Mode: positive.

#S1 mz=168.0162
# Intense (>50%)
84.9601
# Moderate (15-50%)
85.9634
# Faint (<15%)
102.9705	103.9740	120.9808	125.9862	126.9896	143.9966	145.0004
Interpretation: Likely inorganic or metal-containing ion. Estimated probability 0.80. Eluted at 416 s.

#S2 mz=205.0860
# Intense (>50%)
149.0232 [C8H5O3+ loss of C4H8]
# Faint (<15%)
57.0706 [C4H9+]	65.0392	113.9638	121.0285 [C7H5O2+ loss of C5H8O]
Interpretation: Likely Monobutyl phthalate, CCCCOC(=O)c1ccccc1C(=O)O (C12H14O4, [M+H-H2O]+). Class: Benzene and substituted derivatives. Estimated probability 0.82. Eluted at 409 s.
Possible structures for C12H14O4 [M+H-H2O]+ (probability): Monobutyl phthalate, CCCCOC(=O)c1ccccc1C(=O)O, p=82% | other, p=18%

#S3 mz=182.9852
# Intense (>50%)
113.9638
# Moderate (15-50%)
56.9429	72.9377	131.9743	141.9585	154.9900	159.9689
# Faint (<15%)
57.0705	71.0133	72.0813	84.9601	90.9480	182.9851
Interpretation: Likely inorganic or metal-containing ion. Estimated probability 0.80. Eluted at 421 s.

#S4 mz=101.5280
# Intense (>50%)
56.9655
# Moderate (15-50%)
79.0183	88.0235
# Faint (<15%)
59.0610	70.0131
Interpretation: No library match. No confident formula. Eluted at 423 s.

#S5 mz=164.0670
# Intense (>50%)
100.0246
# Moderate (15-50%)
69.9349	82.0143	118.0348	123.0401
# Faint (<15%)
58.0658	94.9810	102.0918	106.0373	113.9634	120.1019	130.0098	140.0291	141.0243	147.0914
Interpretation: Probably not a sample metabolite as such: magnesium adduct ion, MgC6H10N3O+. Estimated probability 0.56. Eluted at 412 s.

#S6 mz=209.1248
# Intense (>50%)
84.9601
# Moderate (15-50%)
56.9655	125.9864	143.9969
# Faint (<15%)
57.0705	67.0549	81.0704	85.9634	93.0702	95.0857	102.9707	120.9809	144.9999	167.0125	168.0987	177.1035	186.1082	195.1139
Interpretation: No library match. No confident formula. Low-mass fragments fit 95.0857 C7H11+, 81.0704 C6H9+, 57.0705 C4H9+. Eluted at 415 s.

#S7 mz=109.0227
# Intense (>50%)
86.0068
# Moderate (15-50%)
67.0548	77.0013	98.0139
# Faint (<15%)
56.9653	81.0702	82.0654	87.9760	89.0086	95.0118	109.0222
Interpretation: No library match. No confident formula. Eluted at 429 s.

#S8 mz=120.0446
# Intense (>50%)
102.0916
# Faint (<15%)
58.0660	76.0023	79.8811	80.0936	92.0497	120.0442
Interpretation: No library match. No confident formula. Low-mass fragments fit 92.0497 C6H6N+, 58.0660 C3H8N+. Eluted at 414 s.

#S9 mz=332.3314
# Intense (>50%)
91.0546 [C7H7+]	332.3306 [precursor]
# Moderate (15-50%)
58.0658 [C3H8N+]	240.2681 [C16H34N+ loss of C7H8]
Interpretation: [M]+ of C23H42N; probably Benzyl-dimethyl-tetradecylammonium, CCCCCCCCCCCCCC[N+](C)(C)Cc1ccccc1 or a near isomer. Estimated probability 0.80. Eluted at 419 s.
Possible structures for C23H42N [M]+ (probability): Benzyl-dimethyl-tetradecylammonium, CCCCCCCCCCCCCC[N+](C)(C)Cc1ccccc1, p=80% | other, p=20%

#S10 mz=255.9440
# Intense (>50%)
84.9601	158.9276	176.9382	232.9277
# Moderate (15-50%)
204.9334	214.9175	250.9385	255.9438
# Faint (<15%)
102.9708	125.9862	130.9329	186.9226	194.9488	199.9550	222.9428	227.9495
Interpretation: Likely inorganic or metal-containing ion. Estimated probability 0.80. Eluted at 418 s.

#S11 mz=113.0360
# Intense (>50%)
113.0347 [precursor]
# Moderate (15-50%)
69.0341	70.0293 [C3H4NO+ loss of HNCO]	96.0084 [C4H2NO2+ loss of NH3]
# Faint (<15%)
67.0548	68.0500	86.0605	90.0012	90.0201	95.0245 [C4H3N2O+ loss of H2O]	95.0496	95.0608	99.0066
Interpretation: Tentatively Uracil, O=c1cc[nH]c(=O)[nH]1 (C4H4N2O2, [M+H]+). Estimated probability 0.52. Eluted at 424 s.
Possible structures for C4H4N2O2 [M+H]+ (probability): Uracil, O=c1cc[nH]c(=O)[nH]1, p=52% | other, p=48%

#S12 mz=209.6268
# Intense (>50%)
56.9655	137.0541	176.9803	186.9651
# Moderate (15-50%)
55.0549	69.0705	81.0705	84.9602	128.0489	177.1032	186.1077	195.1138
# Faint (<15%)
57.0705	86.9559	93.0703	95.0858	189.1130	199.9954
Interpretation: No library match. No confident formula. Eluted at 419 s.

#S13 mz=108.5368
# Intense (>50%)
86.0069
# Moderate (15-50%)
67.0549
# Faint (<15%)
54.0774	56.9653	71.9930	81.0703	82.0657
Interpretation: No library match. No confident formula. Eluted at 430 s.

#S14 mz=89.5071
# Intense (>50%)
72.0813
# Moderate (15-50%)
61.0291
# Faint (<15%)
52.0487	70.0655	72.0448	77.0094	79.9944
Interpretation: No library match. No confident formula. Eluted at 411 s.

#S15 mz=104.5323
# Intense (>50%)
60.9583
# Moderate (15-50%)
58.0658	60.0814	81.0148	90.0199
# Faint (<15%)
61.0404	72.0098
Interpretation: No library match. No confident formula. Eluted at 428 s.

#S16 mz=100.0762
# Intense (>50%)
100.0760 [precursor]
# Moderate (15-50%)
55.0549 [C4H7+ loss of CH3NO]	83.0861
# Faint (<15%)
55.0185 [C3H3O+ loss of C2H7N]	56.0501 [C3H6N+ loss of C2H4O]	57.0706 [C4H9+ loss of HNCO]	58.0297 [C2H4NO+ loss of C3H6]	58.0658 [C3H8N+ loss of C2H2O]	72.0449 [C3H6NO+ loss of C2H4]	72.0813 [C4H10N+ loss of CO]	73.0399	82.0290	82.0653 [C5H8N+ loss of H2O]	83.0132	83.0245	83.0495 [C5H7O+ loss of NH3]
Interpretation: C5H10NO+; most likely C5H9NO as [M+H]+. No structure assigned. Estimated probability 0.71. Eluted at 419 s.

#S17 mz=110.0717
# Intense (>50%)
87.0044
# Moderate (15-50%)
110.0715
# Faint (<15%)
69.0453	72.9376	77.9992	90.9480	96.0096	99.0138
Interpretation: Best ion formula, uncertain: C5H8N3+. This scan alone may not settle the call. Some main peaks are unassigned, so the spectrum may be mixed. Eluted at 425 s.

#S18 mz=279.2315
# Intense (>50%)
149.0233
# Moderate (15-50%)
55.0186 [C3H3O+]	55.0550 [C4H7+]	57.0706 [C4H9+]	67.0548 [C5H7+]	69.0705 [C5H9+]	81.0703 [C6H9+]	83.0858 [C6H11+]	93.0701 [C7H9+]	95.0857 [C7H11+]	107.0858 [C8H11+]	121.1010 [C9H13+]	153.1272 [C10H17O+]	279.2320 [precursor]
# Faint (<15%)
71.0862 [C5H11+]	79.0547 [C6H7+]	109.1014 [C8H13+]	135.1167 [C10H15+]
Interpretation: The ion is C18H31O2+. Estimated probability 1.00. Eluted at 421 s.

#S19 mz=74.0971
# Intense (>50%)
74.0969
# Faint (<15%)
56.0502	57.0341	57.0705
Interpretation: Best ion formula, uncertain: C4H12N+. Eluted at 417 s.

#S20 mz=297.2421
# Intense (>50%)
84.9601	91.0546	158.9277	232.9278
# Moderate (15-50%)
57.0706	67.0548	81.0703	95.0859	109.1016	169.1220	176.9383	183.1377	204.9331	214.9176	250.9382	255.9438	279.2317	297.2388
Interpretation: Likely inorganic or metal-containing ion. Estimated probability 0.80. Eluted at 414 s.

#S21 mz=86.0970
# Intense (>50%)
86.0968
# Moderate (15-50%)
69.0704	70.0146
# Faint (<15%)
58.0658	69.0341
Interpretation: C5H12N+; most likely C5H11N as [M+H]+. No structure assigned. Eluted at 413 s.

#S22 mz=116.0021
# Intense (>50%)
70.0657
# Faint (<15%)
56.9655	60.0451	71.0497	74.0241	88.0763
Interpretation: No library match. No confident formula. Eluted at 416 s.

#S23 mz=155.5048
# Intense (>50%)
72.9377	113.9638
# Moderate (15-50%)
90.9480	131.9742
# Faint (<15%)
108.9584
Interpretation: Likely inorganic or metal-containing ion. Estimated probability 0.80. Eluted at 409 s.

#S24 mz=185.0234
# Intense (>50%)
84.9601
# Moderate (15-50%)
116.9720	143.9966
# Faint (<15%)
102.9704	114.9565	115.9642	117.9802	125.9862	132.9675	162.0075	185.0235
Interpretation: Probably not a sample metabolite as such: calcium adduct ion, CaC5H9N2O3+. Estimated probability 0.93. Eluted at 430 s.

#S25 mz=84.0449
# Intense (>50%)
84.0448 [precursor]
# Moderate (15-50%)
56.0501 [C3H6N+ loss of CO]
# Faint (<15%)
73.0897
Interpretation: C4H6NO+; most likely C4H5NO as [M+H]+. No structure assigned. This scan alone may not settle the call. Estimated probability 0.79. Eluted at 422 s.

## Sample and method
Instrument: Q Exactive Plus
Preparation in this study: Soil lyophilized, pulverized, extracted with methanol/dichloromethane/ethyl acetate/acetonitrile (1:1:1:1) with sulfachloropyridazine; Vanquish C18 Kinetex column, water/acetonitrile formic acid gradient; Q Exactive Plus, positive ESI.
Run details: state: FL; setting: city: Palm Bay; method: C18 reverse phase, positive mode, Q Exactive Plus; material: backyard soil; extract: methanol/dichloromethane/ethyl acetate/acetonitrile 1:1:1:1
Title: Universtiy of Oklahoma USA soils 2019
Repository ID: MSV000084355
